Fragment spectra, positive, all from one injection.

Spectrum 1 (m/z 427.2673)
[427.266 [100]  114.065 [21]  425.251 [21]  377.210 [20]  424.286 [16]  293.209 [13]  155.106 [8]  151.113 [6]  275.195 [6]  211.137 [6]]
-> Small ions: 114.065 C4H8N3O+. tR 5.0 min.

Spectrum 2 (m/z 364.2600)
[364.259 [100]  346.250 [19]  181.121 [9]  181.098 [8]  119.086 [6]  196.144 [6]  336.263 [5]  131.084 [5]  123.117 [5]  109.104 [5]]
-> Neutral losses: H2O to 346.250. Small ions: 131.084 C10H11+, 123.117 C9H15+. tR 5.2 min.

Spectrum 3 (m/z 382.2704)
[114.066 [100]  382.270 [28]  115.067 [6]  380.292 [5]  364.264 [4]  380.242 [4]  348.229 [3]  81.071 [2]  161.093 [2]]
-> Small ions: 114.066 C4H8N3O+. Tentative formulas, best first: C20H36N3O4+ 0.40. tR 5.1 min.

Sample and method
Source given for the study: food metagenome
Instrument: maXis
Extract: ethanol-water (19:1)
Method: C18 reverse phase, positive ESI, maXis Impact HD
Study: GFOP - Food - Plate1-26;28
Keywords: Food, Global FoodOmics, GFOP, Beverage
Repository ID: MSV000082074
